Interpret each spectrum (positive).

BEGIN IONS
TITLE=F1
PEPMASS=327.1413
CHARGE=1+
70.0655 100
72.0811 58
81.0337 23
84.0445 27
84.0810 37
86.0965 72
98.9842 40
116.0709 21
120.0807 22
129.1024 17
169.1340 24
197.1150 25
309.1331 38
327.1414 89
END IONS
Small ions: 120.0807 C8H10N+, 116.0709 C5H10NO2+, 86.0965 C5H12N+, 84.0810 C5H10N+, 84.0445 C4H6NO+, 72.0811 C4H10N+, 70.0655 C4H8N+. Commonly read as 120.0807 (phenylalanine immonium), 86.0965 (leucine or isoleucine immonium), 84.0810 (lysine or pipecolate immonium), though other structures fit. RT = 2.1 min

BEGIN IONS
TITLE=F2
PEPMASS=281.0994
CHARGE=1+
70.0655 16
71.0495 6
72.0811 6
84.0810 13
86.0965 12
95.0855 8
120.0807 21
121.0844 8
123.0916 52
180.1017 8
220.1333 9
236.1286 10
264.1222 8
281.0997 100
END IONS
Ion formula probably C10H21N2O3S2+. The call may need more than this one scan. RT = 2.1 min.
Ranked candidates for C10H20N2O3S2 [M+H]+: 0.40 H-met-met-oh, CSCCC(N)C(=O)NC(CCSC)C(=O)O | 0.60 something else
Assigned peaks: 281.0997 C10H21N2O3S2+ precursor | 180.1017 C10H14NO2+ | 123.0916 C7H11N2+ | 120.0807 C8H10N+ | 95.0855 C7H11+ | 86.0965 C5H12N+ | 84.0810 C5H10N+ | 72.0811 C4H10N+ | 71.0495 C4H7O+ | 70.0655 C4H8N+

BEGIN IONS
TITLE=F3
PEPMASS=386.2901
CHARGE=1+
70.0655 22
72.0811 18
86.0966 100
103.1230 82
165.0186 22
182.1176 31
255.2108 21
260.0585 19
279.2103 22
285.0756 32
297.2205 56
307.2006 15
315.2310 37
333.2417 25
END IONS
Small ions: 103.1230 C5H15N2+, 86.0966 C5H12N+, 72.0811 C4H10N+, 70.0655 C4H8N+. Commonly read as 86.0966 (leucine or isoleucine immonium), 70.0655 (proline immonium), though other structures fit. RT = 2.1 min

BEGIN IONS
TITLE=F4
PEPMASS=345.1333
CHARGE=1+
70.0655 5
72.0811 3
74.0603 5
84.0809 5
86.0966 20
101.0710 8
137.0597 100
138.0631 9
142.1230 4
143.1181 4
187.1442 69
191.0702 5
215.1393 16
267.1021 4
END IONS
Small ions: 101.0710 C4H9N2O+, 86.0966 C5H12N+, 84.0809 C5H10N+, 70.0655 C4H8N+. Commonly read as 86.0966 (leucine or isoleucine immonium), though other structures fit. RT = 2.1 min

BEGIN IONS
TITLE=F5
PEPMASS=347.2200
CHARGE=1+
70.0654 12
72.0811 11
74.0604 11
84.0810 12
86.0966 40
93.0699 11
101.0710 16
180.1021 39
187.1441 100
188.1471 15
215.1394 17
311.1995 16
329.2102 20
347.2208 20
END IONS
Mass differences fit H2O to 329.2102, 2 H2O to 311.1995. Small ions: 101.0710 C4H9N2O+, 93.0699 C7H9+, 86.0966 C5H12N+, 84.0810 C5H10N+, 74.0604 C3H8NO+, 72.0811 C4H10N+, 70.0654 C4H8N+. Commonly read as 86.0966 (leucine or isoleucine immonium), though other structures fit. RT = 2.1 min

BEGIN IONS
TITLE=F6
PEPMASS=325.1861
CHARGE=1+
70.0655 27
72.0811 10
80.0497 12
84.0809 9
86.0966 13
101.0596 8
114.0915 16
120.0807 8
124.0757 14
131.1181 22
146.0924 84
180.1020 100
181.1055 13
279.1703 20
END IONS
Tentative formulas, best first: C15H25N4O4+ (score 0.14, explains 97%). Small ions: 120.0807 C8H10N+, 86.0966 C5H12N+, 84.0809 C5H10N+, 80.0497 C5H6N+, 72.0811 C4H10N+, 70.0655 C4H8N+. Commonly read as 70.0655 (proline immonium), though other structures fit. RT = 2.1 min

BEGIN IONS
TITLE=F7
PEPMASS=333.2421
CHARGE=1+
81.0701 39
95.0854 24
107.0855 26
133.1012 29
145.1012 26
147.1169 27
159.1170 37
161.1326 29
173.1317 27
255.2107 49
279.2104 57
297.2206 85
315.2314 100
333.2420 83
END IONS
Mass differences fit H2O to 315.2314, 2 H2O to 297.2206, 3 H2O to 279.2104. Small ions: 161.1326 C12H17+, 159.1170 C12H15+, 147.1169 C11H15+, 145.1012 C11H13+, 133.1012 C10H13+, 107.0855 C8H11+, 95.0854 C7H11+, 81.0701 C6H9+. RT = 2.1 min

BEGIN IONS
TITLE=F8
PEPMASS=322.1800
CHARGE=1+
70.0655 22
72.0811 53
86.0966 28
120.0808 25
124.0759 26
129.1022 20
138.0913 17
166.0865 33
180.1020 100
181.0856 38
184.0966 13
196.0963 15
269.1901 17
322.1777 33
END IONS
Tentative formulas, best first: C13H28N3O4S+ (score 0.14, explains 89%). Small ions: 120.0808 C8H10N+, 86.0966 C5H12N+, 72.0811 C4H10N+, 70.0655 C4H8N+. Commonly read as 120.0808 (phenylalanine immonium), 86.0966 (leucine or isoleucine immonium), 70.0655 (proline immonium), though other structures fit. RT = 2.1 min

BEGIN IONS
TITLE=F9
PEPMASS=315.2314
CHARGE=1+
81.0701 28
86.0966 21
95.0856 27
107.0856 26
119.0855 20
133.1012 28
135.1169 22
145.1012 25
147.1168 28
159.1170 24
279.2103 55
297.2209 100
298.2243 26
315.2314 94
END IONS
Mass differences fit H2O to 297.2209, 2 H2O to 279.2103. Small ions: 159.1170 C12H15+, 147.1168 C11H15+, 145.1012 C11H13+, 135.1169 C10H15+, 133.1012 C10H13+, 119.0855 C9H11+, 107.0856 C8H11+, 95.0856 C7H11+, 86.0966 C5H12N+, 81.0701 C6H9+. Commonly read as 86.0966 (leucine or isoleucine immonium), though other structures fit. RT = 2.1 min

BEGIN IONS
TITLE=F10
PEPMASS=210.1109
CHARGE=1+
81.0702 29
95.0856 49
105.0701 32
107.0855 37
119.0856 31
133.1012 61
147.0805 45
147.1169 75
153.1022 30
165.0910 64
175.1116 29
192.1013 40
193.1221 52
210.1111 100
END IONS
Composition C11H16NO3+; not identified further. This scan alone may not settle the call. RT = 2.2 min.
Assigned peaks: 210.1111 C11H16NO3+ precursor | 192.1013 C11H14NO2+ | 165.0910 C10H13O2+ | 147.0805 C10H11O+ | 133.1012 C10H13+ | 119.0856 C9H11+ | 107.0855 C8H11+ | 105.0701 C8H9+ | 95.0856 C7H11+ | 81.0702 C6H9+

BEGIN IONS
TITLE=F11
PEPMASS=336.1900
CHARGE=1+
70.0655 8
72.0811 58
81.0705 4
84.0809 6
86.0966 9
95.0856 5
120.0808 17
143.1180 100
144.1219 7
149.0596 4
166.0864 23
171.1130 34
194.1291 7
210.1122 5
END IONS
Tentatively Ala-Val-Phe, CC(N)C(=O)NC(C(=O)NC(Cc1ccccc1)C(=O)O)C(C)C or a related isomer (C17H25N3O4, [M+H]+). RT = 2.1 min.
Ranked candidates for C17H25N3O4 [M+H]+: 0.25 Ala-Val-Phe, CC(N)C(=O)NC(C(=O)NC(Cc1ccccc1)C(=O)O)C(C)C | 0.07 Val-Ala-Phe, CC(NC(=O)C(N)C(C)C)C(=O)NC(Cc1ccccc1)C(=O)O | 0.68 something else
Assigned peaks: 210.1122 C11H16NO3+ | 194.1291 C10H16N3O+ | 171.1130 C8H15N2O2+ | 166.0864 C9H12NO2+ | 149.0596 C9H9O2+ | 143.1180 C7H15N2O+ | 120.0808 C8H10N+ | 95.0856 C7H11+ | 86.0966 C5H12N+ | 84.0809 C5H10N+ | 72.0811 C4H10N+ | 70.0655 C4H8N+

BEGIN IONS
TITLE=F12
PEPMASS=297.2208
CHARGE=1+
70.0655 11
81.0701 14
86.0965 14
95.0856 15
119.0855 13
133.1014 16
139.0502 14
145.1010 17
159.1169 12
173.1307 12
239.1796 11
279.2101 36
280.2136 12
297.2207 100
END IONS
Mass differences fit H2O to 279.2101. Small ions: 159.1169 C12H15+, 145.1010 C11H13+, 133.1014 C10H13+, 119.0855 C9H11+, 95.0856 C7H11+, 86.0965 C5H12N+, 81.0701 C6H9+, 70.0655 C4H8N+. Commonly read as 86.0965 (leucine or isoleucine immonium), 70.0655 (proline immonium), though other structures fit. RT = 2.1 min

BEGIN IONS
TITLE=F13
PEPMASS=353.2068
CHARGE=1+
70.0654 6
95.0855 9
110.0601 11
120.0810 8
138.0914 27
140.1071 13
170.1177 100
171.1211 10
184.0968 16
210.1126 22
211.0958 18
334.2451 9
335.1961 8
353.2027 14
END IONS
Ion formula probably C18H29N2O5+. RT = 2.1 min.
Assigned peaks: 335.1961 C18H27N2O4+ | 211.0958 C11H15O4+ | 210.1126 C11H16NO3+ | 184.0968 C9H14NO3+ | 170.1177 C9H16NO2+ | 140.1071 C8H14NO+ | 138.0914 C8H12NO+ | 120.0810 C8H10N+ | 110.0601 C6H8NO+ | 95.0855 C7H11+ | 70.0654 C4H8N+

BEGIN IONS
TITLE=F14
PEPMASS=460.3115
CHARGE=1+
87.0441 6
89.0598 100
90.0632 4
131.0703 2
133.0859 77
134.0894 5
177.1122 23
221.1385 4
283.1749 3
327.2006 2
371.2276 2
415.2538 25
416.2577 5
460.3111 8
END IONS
Tentatively PEG-10EO, CCOCCOCCOCCOCCOCCOCCOCCOCCOCCO (C20H42O10, [M+NH4]+). RT = 2.2 min.
Ranked candidates for C20H42O10 [M+NH4]+: 0.55 PEG-10EO, CCOCCOCCOCCOCCOCCOCCOCCOCCOCCO | 0.45 something else
Assigned peaks: 460.3111 C20H46NO10+ precursor | 415.2538 C18H39O10+ | 221.1385 C10H21O5+ | 177.1122 C8H17O4+ | 133.0859 C6H13O3+ | 89.0598 C4H9O2+ | 87.0441 C4H7O2+

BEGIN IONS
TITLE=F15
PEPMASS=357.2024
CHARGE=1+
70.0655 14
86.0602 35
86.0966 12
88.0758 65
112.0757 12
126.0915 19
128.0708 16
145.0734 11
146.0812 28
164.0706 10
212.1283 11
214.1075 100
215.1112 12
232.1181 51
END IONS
Ion formula probably C17H29N2O6+. Another ion of the same compound would help confirm this. RT = 2.1 min.
Assigned peaks: 232.1181 C10H18NO5+ | 214.1075 C10H16NO4+ | 212.1283 C11H18NO3+ | 164.0706 C9H10NO2+ | 146.0812 C6H12NO3+ | 128.0708 C6H10NO2+ | 126.0915 C7H12NO+ | 112.0757 C6H10NO+ | 88.0758 C4H10NO+ | 86.0966 C5H12N+ | 86.0602 C4H8NO+ | 70.0655 C4H8N+

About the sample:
Sample origin: Rattus norvegicus
Mass spectrometer: Q Exactive
Study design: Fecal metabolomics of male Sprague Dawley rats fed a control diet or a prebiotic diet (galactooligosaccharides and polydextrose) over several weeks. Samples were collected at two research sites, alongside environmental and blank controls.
Material: feces
Study: ONR RatStudy
